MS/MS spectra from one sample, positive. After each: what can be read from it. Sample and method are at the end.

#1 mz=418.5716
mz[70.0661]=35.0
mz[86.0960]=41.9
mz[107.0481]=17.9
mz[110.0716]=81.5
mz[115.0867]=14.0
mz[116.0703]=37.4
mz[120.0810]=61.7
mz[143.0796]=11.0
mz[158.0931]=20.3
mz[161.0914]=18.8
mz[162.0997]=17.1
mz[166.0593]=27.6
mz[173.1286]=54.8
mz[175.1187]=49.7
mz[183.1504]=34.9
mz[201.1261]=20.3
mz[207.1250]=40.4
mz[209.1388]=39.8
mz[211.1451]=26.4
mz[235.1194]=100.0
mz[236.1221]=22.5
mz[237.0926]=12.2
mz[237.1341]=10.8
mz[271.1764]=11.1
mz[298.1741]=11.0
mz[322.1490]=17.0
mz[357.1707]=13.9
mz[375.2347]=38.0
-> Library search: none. Formula: undetermined. Low-mass fragments fit 173.1286 C8H17N2O2+, 120.0810 C8H10N+, 116.0703 C5H10NO2+, 115.0867 C5H11N2O+, 110.0716 C5H8N3+, 86.0960 C5H12N+. It comes off at 3.9 min.

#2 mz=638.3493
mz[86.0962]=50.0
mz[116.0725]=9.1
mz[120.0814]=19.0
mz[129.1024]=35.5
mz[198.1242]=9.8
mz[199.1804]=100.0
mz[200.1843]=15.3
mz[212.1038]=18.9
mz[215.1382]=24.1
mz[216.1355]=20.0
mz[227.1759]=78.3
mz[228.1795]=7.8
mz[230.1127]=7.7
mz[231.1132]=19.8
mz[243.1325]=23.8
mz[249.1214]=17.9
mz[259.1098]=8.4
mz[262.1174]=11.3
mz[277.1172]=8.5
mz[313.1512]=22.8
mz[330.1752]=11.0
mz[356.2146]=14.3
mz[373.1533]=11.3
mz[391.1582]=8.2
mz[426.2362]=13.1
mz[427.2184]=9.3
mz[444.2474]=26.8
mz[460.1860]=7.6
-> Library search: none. Formula: undetermined. Low-mass fragments fit 129.1024 C6H13N2O+, 120.0814 C8H10N+, 86.0962 C5H12N+. It comes off at 3.9 min.

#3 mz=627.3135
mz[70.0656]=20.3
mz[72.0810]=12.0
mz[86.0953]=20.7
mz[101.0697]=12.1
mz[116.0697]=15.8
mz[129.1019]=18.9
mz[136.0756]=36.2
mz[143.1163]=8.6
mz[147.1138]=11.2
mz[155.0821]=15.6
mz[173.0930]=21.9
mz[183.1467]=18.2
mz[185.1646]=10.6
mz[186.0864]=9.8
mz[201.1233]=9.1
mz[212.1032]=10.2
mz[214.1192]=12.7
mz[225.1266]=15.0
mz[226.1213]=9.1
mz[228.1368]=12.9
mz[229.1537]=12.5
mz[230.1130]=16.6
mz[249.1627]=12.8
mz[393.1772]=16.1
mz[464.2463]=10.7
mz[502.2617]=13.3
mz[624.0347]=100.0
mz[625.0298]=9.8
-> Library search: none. Formula: undetermined. Low-mass fragments fit 155.0821 C7H11N2O2+, 136.0756 C8H10NO+, 72.0810 C4H10N+, 70.0656 C4H8N+. It comes off at 3.8 min.

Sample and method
Organism: Acinonyx jubatus
MS platform: maXis
Method: C18 positive ESI maXis
Material: feces
Treatment: original diet (Special Beef)
Health: healthy
Dataset: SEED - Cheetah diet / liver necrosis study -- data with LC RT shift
